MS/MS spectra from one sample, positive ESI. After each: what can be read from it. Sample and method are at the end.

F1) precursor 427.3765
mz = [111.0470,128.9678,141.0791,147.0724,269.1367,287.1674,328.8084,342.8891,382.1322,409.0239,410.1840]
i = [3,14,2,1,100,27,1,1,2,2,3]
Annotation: Ion formula C26H51O4+; adduct and structure open. This scan alone may not settle the call. Much of the strong signal is not assigned to this ion. It comes off at 0.4 min.

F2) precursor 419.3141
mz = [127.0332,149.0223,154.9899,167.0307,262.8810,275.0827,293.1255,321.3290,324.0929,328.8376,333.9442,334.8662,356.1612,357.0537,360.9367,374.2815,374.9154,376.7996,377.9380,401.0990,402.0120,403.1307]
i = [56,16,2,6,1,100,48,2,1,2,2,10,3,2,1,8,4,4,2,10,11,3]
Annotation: Tentative composition C26H43O4+. This scan alone may not settle the call. Much of the strong signal is not assigned to this ion. It comes off at 0.5 min.

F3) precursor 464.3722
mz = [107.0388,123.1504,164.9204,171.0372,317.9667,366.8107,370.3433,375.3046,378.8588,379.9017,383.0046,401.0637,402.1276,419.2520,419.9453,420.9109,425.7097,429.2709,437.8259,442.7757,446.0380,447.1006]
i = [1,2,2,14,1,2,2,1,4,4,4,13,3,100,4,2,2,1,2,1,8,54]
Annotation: Tentative composition C28H50NO4+. This scan alone may not settle the call. Much of the strong signal is not assigned to this ion. It comes off at 0.6 min.

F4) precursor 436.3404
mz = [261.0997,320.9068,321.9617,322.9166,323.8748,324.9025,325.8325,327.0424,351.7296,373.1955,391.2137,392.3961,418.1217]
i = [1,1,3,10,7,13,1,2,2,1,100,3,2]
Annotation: Tentative composition C26H46NO4+. Much of the strong signal is not assigned to this ion. It comes off at 0.3 min.

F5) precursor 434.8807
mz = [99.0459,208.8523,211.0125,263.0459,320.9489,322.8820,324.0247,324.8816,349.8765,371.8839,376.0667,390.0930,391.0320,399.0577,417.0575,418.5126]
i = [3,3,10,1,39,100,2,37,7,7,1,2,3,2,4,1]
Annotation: Reads as inorganic or metal-containing ion. This scan alone may not settle the call. It comes off at 0.6 min.

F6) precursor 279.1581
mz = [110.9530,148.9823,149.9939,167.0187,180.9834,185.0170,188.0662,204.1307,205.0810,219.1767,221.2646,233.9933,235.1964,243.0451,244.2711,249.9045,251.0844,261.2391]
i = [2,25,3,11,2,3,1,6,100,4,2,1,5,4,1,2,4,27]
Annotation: Tentative composition C16H23O4+. This scan alone may not settle the call. Much of the strong signal is not assigned to this ion. It comes off at 0.4 min.

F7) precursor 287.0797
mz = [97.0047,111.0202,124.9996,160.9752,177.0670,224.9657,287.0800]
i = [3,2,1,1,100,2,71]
assignment = ["","","","","C7H14O3P+ (C2H7O3P lost)","","precursor"]
Annotation: Tentative composition C9H21O6P2+. It comes off at 0.4 min.
Possible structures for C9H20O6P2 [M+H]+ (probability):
CCC1(COP(C)(=O)OC)COP(C)(=O)OC1, p=29%
something else, p=71%

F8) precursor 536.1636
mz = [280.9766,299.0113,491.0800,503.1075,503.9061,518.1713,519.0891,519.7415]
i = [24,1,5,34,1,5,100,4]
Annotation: Reads as siloxane background ion. This scan alone may not settle the call. It comes off at 0.3 min.

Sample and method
Organism: Mus musculus
Instrument: LTQ Orbitrap Velos
Strain: C57BL/6J
Method: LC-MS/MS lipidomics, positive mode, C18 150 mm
Material: brain cortex
Treatment: West Nile virus E218A mutant
Extract: MPLEx chloroform/methanol, lipid phase
Time: 6 days
Data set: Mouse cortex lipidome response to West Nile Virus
Tags: omics, lipidomics, WNV
Accession: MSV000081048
